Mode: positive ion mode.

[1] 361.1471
87.0442(100.0) (C4H7O2+)
361.1466(57.0) (C14H26NaO9+ precursor)
131.0703(19.0) (C6H11O3+)
89.0597(11.0) (C4H9O2+)
88.0475(9.6)
303.1412(9.4) (C12H24NaO7+)
86.0967(6.8)
219.1231(6.5) (C10H19O5+)
175.0967(3.4)
113.0597(2.6)
133.0859(2.6)
73.0652(2.1)
72.0810(2.1)
84.0808(2.1)
129.1022(1.9)
69.0336(1.7)
119.0508(1.6)
201.1230(1.5)
59.0495(1.5)
70.0654(1.5)
103.8725(1.4)
Identity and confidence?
Ion formula probably C14H26NaO9+. Confidence 0.60. Eluted at 2.0 min.
Possible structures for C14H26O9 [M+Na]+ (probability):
- CC(=O)OCCOCCOCCOCCOCCOCC(=O)O 48%
- none of these 52%

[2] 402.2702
202.1075(100.0) (C9H16NO4+)
89.0598(58.3) (C4H9O2+)
133.0860(40.8)
357.2130(28.3) (C15H33O9+)
145.0498(27.8) (C6H9O4+)
123.1171(26.4) (C9H15+)
87.0442(12.0) (C4H7O2+)
84.0810(9.7)
86.0967(6.3)
177.1123(6.3)
81.0701(6.2) (C6H9+)
101.0599(5.7) (C5H9O2+)
119.0706(5.2) (C5H11O3+)
203.1111(3.9)
57.0339(3.9)
102.0912(3.2)
163.0958(3.0)
92.9908(3.0)
99.0438(2.9)
305.8922(2.8)
72.0804(2.7)
284.1841(2.7)
162.0765(2.5)
136.1615(2.5)
70.0653(2.4)
91.0040(2.4)
Which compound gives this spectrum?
Ion formula probably C17H40NO9+. Confidence 0.53. Eluted at 2.1 min.

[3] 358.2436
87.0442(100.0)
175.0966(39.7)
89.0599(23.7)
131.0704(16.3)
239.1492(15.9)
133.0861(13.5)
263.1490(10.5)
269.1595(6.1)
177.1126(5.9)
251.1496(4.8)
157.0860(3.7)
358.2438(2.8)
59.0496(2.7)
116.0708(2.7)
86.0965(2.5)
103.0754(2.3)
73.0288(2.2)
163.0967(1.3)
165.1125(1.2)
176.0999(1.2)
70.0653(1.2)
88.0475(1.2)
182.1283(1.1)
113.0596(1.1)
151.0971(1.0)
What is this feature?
By mass alone: 131.0704 C6H11O3+, 89.0599 C4H9O2+, 87.0442 C4H7O2+. Formula: undetermined. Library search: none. Eluted at 2.0 min.

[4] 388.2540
87.0442(100.0) (C4H7O2+)
131.0703(36.0) (C6H11O3+)
89.0598(16.3) (C4H9O2+)
219.1227(14.0)
133.0863(9.4)
103.0391(7.1) (C4H7O3+)
113.0599(6.7) (C6H9O2+)
175.0973(5.6) (C8H15O4+)
307.1751(4.9) (C14H27O7+)
59.0495(2.5)
73.0652(2.2)
95.0492(1.9)
201.1122(1.4)
370.2453(1.4)
97.0642(1.4)
69.0338(1.4)
237.1312(1.3)
What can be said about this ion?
Tentatively Octaethylene glycol, OCCOCCOCCOCCOCCOCCOCCOCCO (C16H34O9, [M+NH4]+). Likely class: Organooxygen compounds. Confidence 0.66. Eluted at 2.0 min.
Possible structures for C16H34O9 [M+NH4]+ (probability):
- Octaethylene glycol, OCCOCCOCCOCCOCCOCCOCCOCCO 66%
- none of these 34%

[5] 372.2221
89.0598(100.0) (C4H9O2+)
133.0861(59.4)
87.0443(11.4) (C4H7O2+)
327.2013(6.6) (C14H31O8+)
84.0810(6.3)
99.0447(6.0) (C5H7O2+)
185.2193(5.8)
90.0626(5.4)
201.0120(5.1)
177.1120(5.1)
84.9534(4.0)
50.0008(3.9)
Best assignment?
Likely formula C15H30O9 ([M+NH4]+, ion C15H34NO9+). A better scan would help confirm this. Confidence 0.84. Eluted at 1.9 min.
Possible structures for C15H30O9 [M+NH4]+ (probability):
- O=C(O)CCOCCOCCOCCOCCOCCOCCO 18%
- COC(=O)COCCOCCOCCOCCOCCOCCO 8%
- none of these 74%

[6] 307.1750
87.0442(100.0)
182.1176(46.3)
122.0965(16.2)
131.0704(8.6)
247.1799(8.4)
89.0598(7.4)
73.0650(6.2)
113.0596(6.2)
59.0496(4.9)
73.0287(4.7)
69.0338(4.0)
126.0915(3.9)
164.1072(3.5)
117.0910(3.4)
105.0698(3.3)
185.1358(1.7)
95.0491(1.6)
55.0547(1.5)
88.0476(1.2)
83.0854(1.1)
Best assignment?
By mass alone: 131.0704 C6H11O3+, 122.0965 C8H12N+, 113.0596 C6H9O2+, 89.0598 C4H9O2+, 87.0442 C4H7O2+, 73.0650 C4H9O+. Formula: undetermined. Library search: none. Eluted at 2.1 min.

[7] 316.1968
87.0442(100.0) (C4H7O2+)
259.1150(32.6)
86.0967(12.7) (C5H12N+)
175.0965(11.5)
188.0708(10.0)
72.0810(6.9) (C4H10N+)
89.0598(6.7) (C4H9O2+)
300.2536(6.4)
102.0910(6.3) (C5H12NO+)
103.0386(5.9) (C4H7O3+)
207.2519(5.6)
132.9112(5.5)
237.8375(5.4)
68.9747(5.0)
What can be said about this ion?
Ion formula probably C12H30NO8+. Another ion of the same compound would help confirm this. Confidence 0.78. Eluted at 2.0 min.

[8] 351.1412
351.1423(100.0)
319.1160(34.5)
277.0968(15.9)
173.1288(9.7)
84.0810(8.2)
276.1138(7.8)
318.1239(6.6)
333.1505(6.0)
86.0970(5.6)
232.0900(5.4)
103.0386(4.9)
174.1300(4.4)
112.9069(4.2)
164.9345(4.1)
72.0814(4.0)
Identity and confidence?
Precursor loses CH4O to 319.1160. By mass alone: 173.1288 C8H17N2O2+, 103.0386 C4H7O3+, 86.0970 C5H12N+, 84.0810 C5H10N+, 72.0814 C4H10N+. Formula: undetermined. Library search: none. Eluted at 2.0 min.

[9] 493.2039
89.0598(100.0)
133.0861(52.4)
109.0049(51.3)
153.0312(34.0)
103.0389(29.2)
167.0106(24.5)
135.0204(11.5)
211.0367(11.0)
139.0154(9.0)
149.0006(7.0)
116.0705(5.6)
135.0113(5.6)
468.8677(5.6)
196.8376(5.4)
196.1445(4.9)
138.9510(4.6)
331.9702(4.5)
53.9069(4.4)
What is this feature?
By mass alone: 116.0705 C5H10NO2+, 103.0389 C4H7O3+, 89.0598 C4H9O2+. Formula: undetermined. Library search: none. Eluted at 2.1 min.

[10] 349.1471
349.1473(100.0) (C13H26NaO9+ precursor)
317.1205(93.9) (C12H22NaO8+)
275.1100(29.9) (C10H20NaO7+)
231.0842(12.6) (C8H16NaO6+)
318.1239(6.3)
273.0949(1.4)
62.0364(1.0)
63.0289(1.0)
Best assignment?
Likely formula C13H26O9 ([M+Na]+, ion C13H26NaO9+). Confidence 0.79. Eluted at 2.0 min.

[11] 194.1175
194.1177(100.0) (C11H16NO2+ precursor)
135.0441(66.1) (C8H7O2+)
58.0657(19.7) (C3H8N+)
188.9245(18.5)
138.0664(10.0)
89.0598(9.7)
170.9145(5.1)
107.0491(1.5)
63.0882(1.3)
174.9263(1.1)
149.0597(1.1)
136.0472(1.1)
133.0859(1.0)
161.0599(1.0)
93.8715(1.0)
83.0476(0.9)
82.1073(0.8)
What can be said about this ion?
[M]+ of C11H16NO2; a weak lead is (4-carboxyphenyl)methyl-trimethylazanium, C[N+](C)(C)Cc1ccc(C(=O)O)cc1 or something close to it. Confidence 0.51. Eluted at 1.9 min.
Possible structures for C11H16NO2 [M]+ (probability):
- (4-carboxyphenyl)methyl-trimethylazanium, C[N+](C)(C)Cc1ccc(C(=O)O)cc1 50%
- (3-carboxyphenyl)methyl-trimethylazanium, C[N+](C)(C)Cc1cccc(C(=O)O)c1 3%
- none of these 47%

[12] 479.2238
89.0598(100.0) (C4H9O2+)
133.0859(49.0)
109.0050(47.4) (C2H6O3P+)
153.0314(35.2) (C4H10O4P+)
135.0206(16.4) (C4H8O3P+)
135.0110(12.6)
71.0495(11.6) (C4H7O+)
197.0596(9.8) (C13H9O2+)
479.2251(9.7) (C18H40O12P+ precursor)
177.1121(7.3)
241.0844(6.2) (C8H18O6P+)
215.0685(4.8) (C6H16O6P+)
83.0493(4.7) (C5H7O+)
87.0441(4.4) (C4H7O2+)
171.0419(4.4) (C4H12O5P+)
285.1095(4.2) (C10H22O7P+)
447.3466(3.8)
79.0544(2.0)
101.0597(2.0)
124.9999(2.0)
393.2107(1.8)
109.0648(1.8)
259.0938(1.7)
329.1360(1.7)
391.1720(1.6)
81.0701(1.6)
97.0646(1.5)
98.9843(1.5)
Annotation?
Likely formula C18H39O12P ([M+H]+, ion C18H40O12P+). Confidence 0.88. Eluted at 2.1 min.
Possible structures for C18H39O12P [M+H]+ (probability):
- O=P(O)(O)CCOCCOCCOCCOCCOCCOCCOCCOCCO (in silico) 16%
- tris[2-[2-(2-hydroxyethoxy)ethoxy]ethyl] phosphite, OCCOCCOCCOP(OCCOCCOCCO)OCCOCCOCCO 10%
- none of these 74%

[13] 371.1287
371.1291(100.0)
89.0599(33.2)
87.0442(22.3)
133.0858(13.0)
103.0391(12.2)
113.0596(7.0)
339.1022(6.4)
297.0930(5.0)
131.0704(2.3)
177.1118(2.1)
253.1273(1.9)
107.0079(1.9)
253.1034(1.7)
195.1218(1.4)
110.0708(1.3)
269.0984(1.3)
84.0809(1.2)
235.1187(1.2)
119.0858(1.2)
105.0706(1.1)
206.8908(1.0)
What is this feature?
Precursor loses CH4O to 339.1022. By mass alone: 131.0704 C6H11O3+, 113.0596 C6H9O2+, 103.0391 C4H7O3+, 89.0599 C4H9O2+, 87.0442 C4H7O2+. Tentative formulas, best first: C12H23N2O11+ (score 0.33, explains 88%). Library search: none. Eluted at 2.1 min.

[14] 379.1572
379.1570(100.0) (C14H28NaO10+ precursor)
361.1479(84.7) (C14H26NaO9+)
261.1306(10.7) (C10H22NaO6+)
137.0051(5.4)
100.0293(5.0)
81.0087(4.6)
65.9898(4.2)
What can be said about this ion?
Ion formula probably C14H28NaO10+. Confidence 0.52. Eluted at 1.9 min.

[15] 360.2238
87.0442(100.0) (C4H7O2+)
131.0706(21.0) (C6H11O3+)
86.0966(11.7)
118.0866(9.8)
215.1389(9.6)
89.0598(8.9) (C4H9O2+)
197.1291(7.2)
113.0596(6.3) (C6H9O2+)
72.0811(6.1)
175.0963(3.2)
129.0661(2.8)
88.0477(2.6)
133.0856(2.6)
219.1234(2.4)
59.0495(2.0)
84.0447(1.9)
117.0911(1.9)
73.0652(1.8)
69.0339(1.7)
243.1349(1.6)
129.1019(1.6)
73.0287(1.5)
95.0486(1.4)
137.9130(1.4)
105.9273(1.3)
What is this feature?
Ion formula probably C14H34NO9+. Confidence 0.58. Eluted at 2.0 min.

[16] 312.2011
239.1492(100.0) (C10H23O6+)
89.0599(86.0) (C4H9O2+)
103.0391(63.9) (C4H7O3+)
73.0286(55.3) (C3H5O2+)
133.0863(48.1)
87.0444(16.8) (C4H7O2+)
312.2010(14.1) (C13H30NO7+ precursor)
155.1072(12.1) (C9H15O2+)
267.1450(11.1) (C11H23O7+)
104.0426(8.4)
187.8652(7.1)
84.0807(7.0)
75.8900(6.3)
What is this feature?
Ion formula probably C13H30NO7+. The call may need more than this one scan. Confidence 0.77. Eluted at 2.0 min.
Possible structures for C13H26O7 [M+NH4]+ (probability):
- CCOC(=O)CCOCCOCCOCCOCCO 10%
- CC(=O)COCCOCCOCCOCCOCCO 9%
- CCC(=O)OCCOCCOCCOCCOCCO (in silico) 7%
- OCCOCCOCCOCCOCCOCC1CO1 5%
- none of these 69%

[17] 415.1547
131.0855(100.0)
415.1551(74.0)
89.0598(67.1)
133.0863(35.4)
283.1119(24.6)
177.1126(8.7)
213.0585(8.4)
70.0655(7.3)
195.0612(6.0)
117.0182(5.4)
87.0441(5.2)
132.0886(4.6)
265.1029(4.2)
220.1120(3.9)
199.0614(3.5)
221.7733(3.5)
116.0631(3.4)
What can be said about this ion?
Precursor loses C5H8O4 to 283.1119. By mass alone: 131.0855 C10H11+, 89.0598 C4H9O2+, 87.0441 C4H7O2+, 70.0655 C4H8N+. Formula: undetermined. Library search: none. Eluted at 2.0 min.

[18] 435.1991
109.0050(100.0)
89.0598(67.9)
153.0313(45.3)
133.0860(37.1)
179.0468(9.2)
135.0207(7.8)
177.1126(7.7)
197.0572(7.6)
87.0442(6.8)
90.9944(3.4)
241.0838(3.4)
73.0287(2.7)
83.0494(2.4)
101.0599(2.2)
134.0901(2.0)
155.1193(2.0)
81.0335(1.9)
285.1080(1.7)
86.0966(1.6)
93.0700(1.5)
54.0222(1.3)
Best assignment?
By mass alone: 89.0598 C4H9O2+, 87.0442 C4H7O2+. Formula: undetermined. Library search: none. Eluted at 2.1 min.

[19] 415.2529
89.0598(100.0) (C4H9O2+)
131.0856(69.2) (C10H11+)
133.0862(58.9)
213.0585(12.3)
177.1121(12.1)
117.0182(11.7) (C4H5O4+)
87.0441(10.9) (C4H7O2+)
360.0775(9.2)
70.0655(9.0)
77.9405(6.9)
114.0923(6.7)
161.9534(6.6)
129.0067(5.8)
Identity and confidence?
[M+H]+ of C18H38O10; probably Nonaethylene glycol, OCCOCCOCCOCCOCCOCCOCCOCCOCCO or a near isomer. Likely class: Organooxygen compounds. Confidence 0.86. Eluted at 1.9 min.
Possible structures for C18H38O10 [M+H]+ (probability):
- Nonaethylene glycol, OCCOCCOCCOCCOCCOCCOCCOCCOCCO 43%
- none of these 57%

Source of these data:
Sample origin: Homo sapiens
MS platform: Q Exactive
Sample: method: C18 RP-UHPLC Q Exactive positive; material: feces; swab type: S1; extract: 100% water
Dataset: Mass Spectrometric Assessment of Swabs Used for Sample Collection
Keywords: Swab, metabolomics, GNPS, feces
